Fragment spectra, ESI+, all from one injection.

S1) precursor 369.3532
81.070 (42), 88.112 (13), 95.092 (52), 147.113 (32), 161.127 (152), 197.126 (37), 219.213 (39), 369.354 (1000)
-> Best ion formula, uncertain: C27H45+. A better scan would help confirm this. Retention 5.9 min.

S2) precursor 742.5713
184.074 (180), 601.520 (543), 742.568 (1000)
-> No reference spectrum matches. Tentative formulas, best first: C40H82NNaO7P+ (100% of fragment height). Retention 6.5 min.

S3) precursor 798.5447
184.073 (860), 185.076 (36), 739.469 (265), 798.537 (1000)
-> Best ion formula, uncertain: C45H78NNaO7P+. This ion alone may not settle the call. (p = 0.50). Retention 6.7 min.
Peak formulas, by exact mass: m/z 739.469 C42H69NaO7P+ (C3H9N lost) | m/z 798.537 C45H78NNaO7P+ precursor

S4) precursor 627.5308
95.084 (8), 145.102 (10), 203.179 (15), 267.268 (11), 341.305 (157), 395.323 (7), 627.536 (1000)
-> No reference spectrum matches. Tentative formulas, best first: C39H72NaO4+ (86% of fragment height). By mass alone: 145.102 C11H13+. Retention 7.0 min.

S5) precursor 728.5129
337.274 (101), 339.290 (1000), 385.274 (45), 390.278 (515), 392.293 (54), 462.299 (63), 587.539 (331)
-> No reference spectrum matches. Tentative formulas, best first: C40H76NO6P2+ (93% of fragment height). Retention 7.2 min.

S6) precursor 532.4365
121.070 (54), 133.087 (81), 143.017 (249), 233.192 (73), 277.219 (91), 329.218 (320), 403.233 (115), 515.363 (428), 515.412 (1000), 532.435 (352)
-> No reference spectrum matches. No formula scored well. Neutral losses: NH3 to 515.412. By mass alone: 133.087 C6H13O3+. Retention 7.3 min.

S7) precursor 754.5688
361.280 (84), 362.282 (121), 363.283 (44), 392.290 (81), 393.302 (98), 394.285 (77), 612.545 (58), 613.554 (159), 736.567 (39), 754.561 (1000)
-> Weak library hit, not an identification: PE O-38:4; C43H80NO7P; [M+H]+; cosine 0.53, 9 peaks. No formula scored well. Neutral losses: C2H8NO4P to 613.554. Retention 7.3 min.

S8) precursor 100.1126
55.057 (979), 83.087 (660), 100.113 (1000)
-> Ion formula C6H14N+; adduct and structure open. Retention 7.4 min.

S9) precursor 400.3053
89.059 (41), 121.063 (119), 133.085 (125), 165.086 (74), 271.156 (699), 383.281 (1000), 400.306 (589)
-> [M+NH4]+ of C22H38O5; a weak lead is Triton X-45(n=4), CC(C)(C)CC(C)(C)c1ccc(OCCOCCOCCOCCO)cc1 or something close to it. Class: Benzene and substituted derivatives. (p = 0.52). Retention 7.5 min.
Peak formulas, by exact mass: m/z 271.156 C14H23O5+ (C8H19N lost) | m/z 383.281 C22H39O5+ (NH3 lost) | m/z 400.306 C22H42NO5+ precursor
Structure candidates for C22H38O5 [M+NH4]+, most likely first: Triton X-45(n=4), CC(C)(C)CC(C)(C)c1ccc(OCCOCCOCCOCCO)cc1, p=40% | CCCCCC(C)(C)c1ccc(OCCOCCOCCOCCO)cc1, p=3% | none of these, p=57%

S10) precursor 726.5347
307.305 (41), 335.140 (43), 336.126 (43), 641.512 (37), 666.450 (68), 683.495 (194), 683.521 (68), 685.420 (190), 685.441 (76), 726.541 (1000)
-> Best ion formula, uncertain: C39H78NNaO7P+. This ion alone may not settle the call. Retention 7.7 min.

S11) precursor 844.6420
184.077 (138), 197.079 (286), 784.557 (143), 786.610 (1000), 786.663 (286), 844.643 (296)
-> Likely the lipid PS 41:0 (C47H92NO10P, [M+H-H2O]+). (p = 0.74). Retention 7.8 min.
Peak formulas, by exact mass: m/z 184.077 C12H10NO+ | m/z 844.643 C47H91NO9P+ precursor

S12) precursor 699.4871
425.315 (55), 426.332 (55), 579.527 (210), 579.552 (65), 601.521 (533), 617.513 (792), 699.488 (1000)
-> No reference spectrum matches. Tentative formulas, best first: C38H72N2O5PS+ (91% of fragment height). Retention 7.9 min.

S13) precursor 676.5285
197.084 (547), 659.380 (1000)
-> Best ion formula, uncertain: C39H75KNO5+. This ion alone may not settle the call. Retention 8.1 min.

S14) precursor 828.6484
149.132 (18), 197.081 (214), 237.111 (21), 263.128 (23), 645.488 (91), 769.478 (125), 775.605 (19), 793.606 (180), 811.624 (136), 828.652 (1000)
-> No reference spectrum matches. No formula scored well. Neutral losses: NH3 to 811.624. By mass alone: 149.132 C11H17+. Retention 8.3 min.

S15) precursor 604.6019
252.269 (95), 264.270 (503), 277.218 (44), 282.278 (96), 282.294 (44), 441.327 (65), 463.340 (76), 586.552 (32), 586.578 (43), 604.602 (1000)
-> Best ion formula, uncertain: C40H78NO2+. A better scan would help confirm this. (p = 0.82). Retention 8.4 min.
Peak formulas, by exact mass: m/z 252.269 C17H34N+ | m/z 264.270 C18H34N+ | m/z 277.218 C18H29O2+ | m/z 282.278 C18H36NO+ | m/z 604.602 C40H78NO2+ precursor

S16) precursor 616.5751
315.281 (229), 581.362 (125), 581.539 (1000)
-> Best ion formula, uncertain: C37H76NO5+. The selected precursor is its M+2 isotope peak. (p = 0.82). Retention 8.4 min.

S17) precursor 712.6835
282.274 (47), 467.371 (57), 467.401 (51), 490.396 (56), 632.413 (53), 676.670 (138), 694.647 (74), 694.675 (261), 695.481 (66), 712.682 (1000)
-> Best ion formula, uncertain: C44H90NO5+. A better scan would help confirm this. Retention 8.9 min.

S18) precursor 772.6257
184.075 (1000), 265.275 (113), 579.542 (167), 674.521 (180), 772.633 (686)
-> Tentatively the lipid PC O-36:2 (C44H86NO7P, [M+H]+). A better scan would help confirm this. (p = 0.55). Retention 8.9 min.
Peak formulas, by exact mass: m/z 184.075 C12H10NO+

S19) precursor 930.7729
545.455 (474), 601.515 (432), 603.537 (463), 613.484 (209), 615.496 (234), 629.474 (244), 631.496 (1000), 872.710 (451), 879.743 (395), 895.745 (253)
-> C57H104NO8+; most likely C57H100O8 as [M+NH4]+. No structure assigned. (p = 0.75). Retention 9.0 min.
Peak formulas, by exact mass: m/z 545.455 C35H61O4+ | m/z 603.537 C39H71O4+ | m/z 613.484 C39H65O5+ | m/z 615.496 C39H67O5+ | m/z 631.496 C39H67O6+ | m/z 872.710 C54H96O8+• | m/z 895.745 C57H99O7+ (H2O + NH3 lost)

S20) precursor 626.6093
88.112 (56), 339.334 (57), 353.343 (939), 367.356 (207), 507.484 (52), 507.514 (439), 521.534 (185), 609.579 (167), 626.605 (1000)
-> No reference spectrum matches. Tentative formulas, best first: C39H80NO4+ (71% of fragment height). If C39H80NO4+: fragment formulas: 609.579 C39H77O4+, 507.514 C34H67O2+, 367.356 C24H47O2+, 353.343 C23H45O2+. Retention 9.6 min.

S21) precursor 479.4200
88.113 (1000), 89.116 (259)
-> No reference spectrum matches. Tentative formulas, best first: C29H55N2O3+ (58% of fragment height). By mass alone: 88.113 C5H14N+. Retention 9.8 min.

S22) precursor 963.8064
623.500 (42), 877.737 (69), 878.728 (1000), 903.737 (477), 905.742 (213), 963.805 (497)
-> Best ion formula, uncertain: C61H107N2O6+. This ion alone may not settle the call. (p = 0.58). Retention 10.2 min.
Peak formulas, by exact mass: m/z 877.737 C56H97N2O5+ (C5H10O lost) | m/z 878.728 C56H96NO6+ (C5H11N lost) | m/z 903.737 C58H97NO6+• | m/z 905.742 C58H99NO6+• | m/z 963.805 C61H107N2O6+ precursor

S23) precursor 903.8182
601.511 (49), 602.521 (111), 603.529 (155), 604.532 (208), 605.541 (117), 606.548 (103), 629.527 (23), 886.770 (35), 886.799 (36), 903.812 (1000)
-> Best ion formula, uncertain: C57H108NO6+. The selected precursor is its M+1 isotope peak. (p = 0.68). Retention 10.5 min.

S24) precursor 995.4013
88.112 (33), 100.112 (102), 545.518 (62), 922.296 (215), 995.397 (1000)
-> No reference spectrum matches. No formula scored well. By mass alone: 100.112 C6H14N+, 88.112 C5H14N+. Retention 10.5 min.

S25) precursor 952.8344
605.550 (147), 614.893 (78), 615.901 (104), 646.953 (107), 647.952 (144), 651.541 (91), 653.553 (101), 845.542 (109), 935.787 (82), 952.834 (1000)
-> Ion formula C61H110NO6+; adduct and structure open. Retention 10.6 min.

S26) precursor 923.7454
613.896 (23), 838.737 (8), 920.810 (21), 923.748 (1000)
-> Ion formula C57H104KO6+; adduct and structure open. This ion alone may not settle the call. Retention 10.7 min.

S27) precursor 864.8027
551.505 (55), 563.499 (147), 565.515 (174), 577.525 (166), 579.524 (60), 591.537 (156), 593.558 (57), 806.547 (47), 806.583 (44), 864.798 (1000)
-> Ion formula C54H106NO6+; adduct and structure open. Retention 10.7 min.

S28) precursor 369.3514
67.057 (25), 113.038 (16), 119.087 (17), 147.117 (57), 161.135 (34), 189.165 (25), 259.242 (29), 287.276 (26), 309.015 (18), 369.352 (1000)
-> Ion formula C27H45+; adduct and structure open. Retention 10.8 min.

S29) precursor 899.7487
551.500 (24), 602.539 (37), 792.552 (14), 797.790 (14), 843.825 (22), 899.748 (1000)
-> Ion formula C55H104KO6+; adduct and structure open. This ion alone may not settle the call. Retention 10.8 min.

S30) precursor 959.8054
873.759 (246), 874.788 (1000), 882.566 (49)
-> Best ion formula, uncertain: C61H108NaO6+. This ion alone may not settle the call. Retention 10.8 min.

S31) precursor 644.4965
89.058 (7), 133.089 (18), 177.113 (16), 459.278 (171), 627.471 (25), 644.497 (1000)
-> [M+NH4]+ of C32H66O11; a weak lead is CCCCCCCCCCCCOCCOCCOCCOCCOCCOCCOCCOCCOCCOCCO or something close to it. Class: Organooxygen compounds. (p = 0.51). Retention 11.7 min.
Peak formulas, by exact mass: m/z 177.113 C8H17O4+ | m/z 459.278 C20H43O11+ (C12H27N lost) | m/z 627.471 C32H67O11+ (NH3 lost) | m/z 644.497 C32H70NO11+ precursor
Structure candidates for C32H66O11 [M+NH4]+, most likely first: CCCCCCCCCCCCOCCOCCOCCOCCOCCOCCOCCOCCOCCOCCO, p=35% | CCCCCCCCCCC(C)OCCOCCOCCOCCOCCOCCOCCOCCOCCOCCO (in silico), p=3% | none of these, p=62%

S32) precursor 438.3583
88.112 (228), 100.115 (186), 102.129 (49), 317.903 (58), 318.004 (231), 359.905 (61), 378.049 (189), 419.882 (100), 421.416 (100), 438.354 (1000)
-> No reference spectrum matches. No formula scored well. By mass alone: 102.129 C6H16N+, 88.112 C5H14N+. Retention 12.0 min.

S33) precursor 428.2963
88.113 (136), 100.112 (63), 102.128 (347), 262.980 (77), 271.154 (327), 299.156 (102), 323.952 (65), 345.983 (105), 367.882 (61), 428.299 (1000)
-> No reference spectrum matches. No formula scored well. By mass alone: 102.128 C6H16N+, 100.112 C6H14N+, 88.113 C5H14N+. Retention 12.2 min.

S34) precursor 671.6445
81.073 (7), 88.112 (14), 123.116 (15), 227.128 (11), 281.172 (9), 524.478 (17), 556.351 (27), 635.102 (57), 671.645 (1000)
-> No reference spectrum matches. No formula scored well. By mass alone: 123.116 C9H15+, 88.112 C5H14N+. Retention 12.2 min.

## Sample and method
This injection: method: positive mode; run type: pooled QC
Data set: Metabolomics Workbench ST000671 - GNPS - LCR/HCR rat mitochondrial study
